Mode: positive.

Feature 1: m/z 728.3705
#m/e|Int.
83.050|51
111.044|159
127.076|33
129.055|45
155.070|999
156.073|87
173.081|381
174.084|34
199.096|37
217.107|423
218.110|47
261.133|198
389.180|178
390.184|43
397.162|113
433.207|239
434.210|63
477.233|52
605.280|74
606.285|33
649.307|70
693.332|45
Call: Main product ions: 217.107 C10H17O5+, 173.081 C8H13O4+. Best ion formula, uncertain: C32H58NO17+. Estimated probability 0.56. Retention time: 252 s.
Chance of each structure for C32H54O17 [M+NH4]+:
  O=C(CCCCC(=O)OCCOCCOC(=O)CCCCC(=O)OCCOCCOC(=O)CCCCC(=O)OCCOCCO)OCCO (in silico) (0.19)
  other (0.81)

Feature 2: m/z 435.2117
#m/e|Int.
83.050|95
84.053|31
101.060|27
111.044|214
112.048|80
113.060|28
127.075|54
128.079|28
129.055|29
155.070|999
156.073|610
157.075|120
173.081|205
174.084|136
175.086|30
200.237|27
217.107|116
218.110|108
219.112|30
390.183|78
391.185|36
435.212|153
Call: Best ion formula, uncertain: C20H33O10+. The selected precursor is its M+2 isotope peak. Estimated probability 0.63. Retention time: 244 s.

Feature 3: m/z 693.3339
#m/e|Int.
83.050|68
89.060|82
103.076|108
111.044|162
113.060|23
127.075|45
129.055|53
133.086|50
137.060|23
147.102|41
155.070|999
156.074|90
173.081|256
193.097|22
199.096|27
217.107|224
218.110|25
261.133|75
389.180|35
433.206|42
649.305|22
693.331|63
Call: Ion C32H53O16+, likely [M+H]+ of C32H52O16; structure open. Estimated probability 0.76. Retention time: 251 s.

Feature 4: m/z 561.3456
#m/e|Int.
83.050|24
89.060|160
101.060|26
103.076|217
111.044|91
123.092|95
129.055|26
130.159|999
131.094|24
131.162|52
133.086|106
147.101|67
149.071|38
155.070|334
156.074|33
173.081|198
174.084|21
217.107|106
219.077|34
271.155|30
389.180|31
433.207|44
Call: The ion is C25H53O13+. Likely class: Organooxygen compounds. This scan alone may not settle the call. Estimated probability 0.96. Retention time: 242 s.

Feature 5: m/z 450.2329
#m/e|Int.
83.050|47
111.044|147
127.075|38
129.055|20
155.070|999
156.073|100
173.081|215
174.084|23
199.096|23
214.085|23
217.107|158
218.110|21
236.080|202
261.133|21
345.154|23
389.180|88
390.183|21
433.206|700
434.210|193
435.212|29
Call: [M+NH4]+ of C20H32O10, probably 1,4,7,14,17,20-hexaoxacyclohexacosane-8,13,21,26-tetrone, O=C1CCCCC(=O)OCCOCCOC(=O)CCCCC(=O)OCCOCCO1. Estimated probability 0.74. Retention time: 244 s.
Chance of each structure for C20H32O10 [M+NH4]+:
  1,4,7,14,17,20-hexaoxacyclohexacosane-8,13,21,26-tetrone, O=C1CCCCC(=O)OCCOCCOC(=O)CCCCC(=O)OCCOCCO1 (0.74)
  other (0.26)

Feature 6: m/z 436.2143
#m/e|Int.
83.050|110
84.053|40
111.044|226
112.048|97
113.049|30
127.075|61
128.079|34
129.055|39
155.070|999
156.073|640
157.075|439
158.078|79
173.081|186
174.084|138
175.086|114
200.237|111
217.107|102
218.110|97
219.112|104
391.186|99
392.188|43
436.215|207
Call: Likely magnesium adduct ion: MgC16H34N3O9+. Estimated probability 0.76. Retention time: 241 s.

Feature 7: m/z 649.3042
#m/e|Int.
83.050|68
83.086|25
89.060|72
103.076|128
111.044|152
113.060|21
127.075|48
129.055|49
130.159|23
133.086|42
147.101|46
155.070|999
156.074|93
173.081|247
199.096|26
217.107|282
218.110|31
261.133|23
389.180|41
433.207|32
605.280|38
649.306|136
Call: Peaks explained: 217.107 C10H17O5+, 173.081 C8H13O4+, 111.044 C6H7O2+, 103.076 C5H11O2+. Best ion formula, uncertain: C30H49O15+. Estimated probability 0.66. Retention time: 250 s.
Chance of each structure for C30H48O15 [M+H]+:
  O=C1CCCCC(=O)OCCOCCOC(=O)CCCCC(=O)OCCOCCOC(=O)CCCCC(=O)OCCOCCO1 (in silico) (0.22)
  other (0.78)

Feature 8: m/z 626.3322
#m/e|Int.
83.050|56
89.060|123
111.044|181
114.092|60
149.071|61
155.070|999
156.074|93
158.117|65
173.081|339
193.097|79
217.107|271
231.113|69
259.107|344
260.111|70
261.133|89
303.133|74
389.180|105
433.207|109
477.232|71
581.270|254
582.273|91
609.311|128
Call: Precursor loses NH3 to 609.311, C2H7N to 581.270. Low-mass fragments fit 89.060 C4H9O2+. Retention time: 255 s.

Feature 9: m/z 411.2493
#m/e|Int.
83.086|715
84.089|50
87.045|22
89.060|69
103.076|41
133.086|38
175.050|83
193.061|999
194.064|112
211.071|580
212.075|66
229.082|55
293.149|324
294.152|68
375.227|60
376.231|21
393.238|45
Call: Tentative formulas, best first: C21H35N2O6+ (score 0.64, explains 85%). The first would be C21H34N2O6 as [M+H]+. If C21H35N2O6+: assigned ions: 375.227 C21H31N2O4+, 293.149 C15H21N2O4+, 211.071 C9H11N2O4+, 193.061 C9H9N2O3+, 175.050 C9H7N2O2+, 83.086 C6H11+. Retention time: 251 s.

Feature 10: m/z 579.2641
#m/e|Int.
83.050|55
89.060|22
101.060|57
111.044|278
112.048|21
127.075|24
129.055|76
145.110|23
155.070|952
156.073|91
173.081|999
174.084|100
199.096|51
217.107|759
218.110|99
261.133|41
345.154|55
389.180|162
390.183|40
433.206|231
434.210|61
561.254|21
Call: Ion C26H43O14+, likely [M+H]+ of C26H42O14; structure open. Estimated probability 0.72. Retention time: 244 s.
Chance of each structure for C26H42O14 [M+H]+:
  O=C(O)CCCCC(=O)OCCOCCOC(=O)CCCCC(=O)OCCOCCOC(=O)CCCCC(=O)O (in silico) (0.18)
  other (0.82)

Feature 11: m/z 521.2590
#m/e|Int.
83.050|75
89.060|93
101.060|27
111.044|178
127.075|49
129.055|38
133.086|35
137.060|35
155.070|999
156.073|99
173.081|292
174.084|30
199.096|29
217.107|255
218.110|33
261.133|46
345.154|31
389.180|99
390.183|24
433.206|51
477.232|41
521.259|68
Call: Ion C24H41O12+, likely [M+H]+ of C24H40O12; structure open. Estimated probability 0.77. Retention time: 250 s.

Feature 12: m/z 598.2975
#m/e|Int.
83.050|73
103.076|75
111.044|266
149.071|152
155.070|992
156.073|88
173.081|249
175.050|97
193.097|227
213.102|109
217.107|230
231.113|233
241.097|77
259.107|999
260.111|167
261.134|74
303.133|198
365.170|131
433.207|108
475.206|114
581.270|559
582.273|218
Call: Assigned ions: 581.270 C28H41N2O11+, 259.107 C14H15N2O3+, 173.081 C8H13O4+, 111.044 C6H7O2+. Best ion formula, uncertain: C28H44N3O11+. Estimated probability 0.67. Retention time: 252 s.

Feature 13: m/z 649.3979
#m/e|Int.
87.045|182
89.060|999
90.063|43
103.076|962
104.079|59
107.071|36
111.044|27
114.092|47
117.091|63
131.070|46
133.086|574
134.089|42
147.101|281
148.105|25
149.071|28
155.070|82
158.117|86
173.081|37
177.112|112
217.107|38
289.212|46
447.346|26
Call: [M+H]+ of C29H60O15; best candidate, uncertain: COCCOCCOCCOCCOCCOCCOCCOCCOCCOCCOCCOCCOCCOCCO. Estimated probability 0.56. Retention time: 243 s.
Chance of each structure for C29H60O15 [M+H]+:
  COCCOCCOCCOCCOCCOCCOCCOCCOCCOCCOCCOCCOCCOCCO (0.56)
  other (0.44)

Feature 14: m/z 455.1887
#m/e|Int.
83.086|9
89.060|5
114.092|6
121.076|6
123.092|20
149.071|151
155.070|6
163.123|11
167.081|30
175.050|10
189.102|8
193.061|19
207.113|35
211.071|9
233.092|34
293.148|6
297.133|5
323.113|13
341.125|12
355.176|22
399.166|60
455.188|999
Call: The ion is C20H32NaO10+. This ion alone may not settle the call. Retention time: 251 s.

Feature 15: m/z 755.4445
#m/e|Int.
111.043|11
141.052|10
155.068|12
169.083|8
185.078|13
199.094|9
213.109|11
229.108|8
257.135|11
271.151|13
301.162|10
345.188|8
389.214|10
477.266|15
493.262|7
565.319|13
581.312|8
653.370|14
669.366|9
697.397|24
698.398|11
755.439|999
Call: Main product ions: 477.266 C21H42NaO10+, 185.078 C7H14NaO4+. Ion C34H68NaO16+, likely [M+Na]+ of C34H68O16; structure open. Estimated probability 0.71. Retention time: 245 s.
Chance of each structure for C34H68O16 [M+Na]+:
  C=CCOCCOCCOCCOCCOCCOCCOCCOCCOCCOCCOCCOCCOCCOCCOCCOC (0.41)
  C=COCCCOCCOCCOCCOCCOCCOCCOCCOCCOCCOCCOCCOCCOCCOCCOC (0.03)
  other (0.56)

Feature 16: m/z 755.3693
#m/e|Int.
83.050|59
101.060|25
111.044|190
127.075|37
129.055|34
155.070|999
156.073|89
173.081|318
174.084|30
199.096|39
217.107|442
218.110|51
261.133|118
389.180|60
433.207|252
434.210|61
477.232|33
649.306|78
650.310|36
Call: Ion C34H59O18+, likely [M+H]+ of C34H58O18; structure open. Estimated probability 0.72. Retention time: 253 s.

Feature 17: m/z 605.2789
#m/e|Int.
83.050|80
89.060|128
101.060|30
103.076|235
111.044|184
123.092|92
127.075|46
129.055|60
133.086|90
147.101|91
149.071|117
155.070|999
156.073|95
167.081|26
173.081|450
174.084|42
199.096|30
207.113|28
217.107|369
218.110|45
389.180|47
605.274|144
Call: Best ion formula, uncertain: C28H45O14+. This scan alone may not settle the call. Estimated probability 0.73. Retention time: 247 s.

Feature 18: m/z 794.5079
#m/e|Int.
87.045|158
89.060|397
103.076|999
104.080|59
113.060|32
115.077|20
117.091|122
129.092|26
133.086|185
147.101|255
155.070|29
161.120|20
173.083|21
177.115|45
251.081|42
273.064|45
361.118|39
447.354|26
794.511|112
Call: Assigned ions: 103.076 C5H11O2+, 89.060 C4H9O2+. Best ion formula, uncertain: C36H76NO17+. Estimated probability 0.78. Retention time: 249 s.
Chance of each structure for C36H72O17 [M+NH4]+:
  C=CCOCCOCCOCCOCCOCCOCCOCCOCCOCCOCCOCCOCCOCCOCCOCCOCCOC (0.39)
  C=COCCCOCCOCCOCCOCCOCCOCCOCCOCCOCCOCCOCCOCCOCCOCCOCCOC (0.06)
  other (0.55)

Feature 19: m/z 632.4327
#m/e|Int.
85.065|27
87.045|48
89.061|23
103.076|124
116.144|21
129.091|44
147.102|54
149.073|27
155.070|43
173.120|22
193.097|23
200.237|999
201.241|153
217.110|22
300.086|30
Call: Tentative formulas, best first: C33H63NO8P+ (score 0.12, explains 88%). Retention time: 248 s.

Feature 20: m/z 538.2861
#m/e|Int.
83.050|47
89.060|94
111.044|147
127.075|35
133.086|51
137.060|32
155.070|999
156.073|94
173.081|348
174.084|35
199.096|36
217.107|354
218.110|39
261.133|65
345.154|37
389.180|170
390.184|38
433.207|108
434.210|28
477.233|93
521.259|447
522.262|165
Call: Fragments: 521.259 C24H41O12+, 217.107 C10H17O5+. Ion C24H44NO12+, likely [M+NH4]+ of C24H40O12; structure open. Estimated probability 0.88. Retention time: 250 s.

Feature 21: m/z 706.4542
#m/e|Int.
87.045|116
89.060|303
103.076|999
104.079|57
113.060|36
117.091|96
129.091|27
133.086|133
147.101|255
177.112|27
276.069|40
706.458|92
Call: Main product ions: 147.101 C7H15O3+, 103.076 C5H11O2+, 89.060 C4H9O2+. Best ion formula, uncertain: C32H68NO15+. Estimated probability 0.78. Retention time: 241 s.
Chance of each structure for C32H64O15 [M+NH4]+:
  C=CCOCCOCCOCCOCCOCCOCCOCCOCCOCCOCCOCCOCCOCCOCCOC (0.30)
  COCCOCCOCCOCCOCCOCCOCCOCCOCCOCCOCCOCCOCCOC1CCCCO1 (in silico) (0.03)
  C=C(C)OCCOCCOCCOCCOCCOCCOCCOCCOCCOCCOCCOCCOCCOCCOC (in silico) (0.03)
  other (0.64)

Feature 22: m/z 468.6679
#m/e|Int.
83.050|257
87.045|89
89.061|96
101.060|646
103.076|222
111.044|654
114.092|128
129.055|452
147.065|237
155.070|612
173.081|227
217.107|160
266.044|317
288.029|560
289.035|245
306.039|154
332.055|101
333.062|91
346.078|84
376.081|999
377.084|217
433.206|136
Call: Low-mass fragments fit 89.061 C4H9O2+, 87.045 C4H7O2+. Retention time: 248 s.

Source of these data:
Organism: Homo sapiens
Mass spectrometer: Q Exactive
Preparation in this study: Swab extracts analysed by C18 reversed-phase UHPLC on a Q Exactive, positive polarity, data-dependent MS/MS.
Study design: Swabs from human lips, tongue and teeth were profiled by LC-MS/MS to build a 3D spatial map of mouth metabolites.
Material: mouth swab
Method: C18 RP-UHPLC, Q Exactive, positive mode
Data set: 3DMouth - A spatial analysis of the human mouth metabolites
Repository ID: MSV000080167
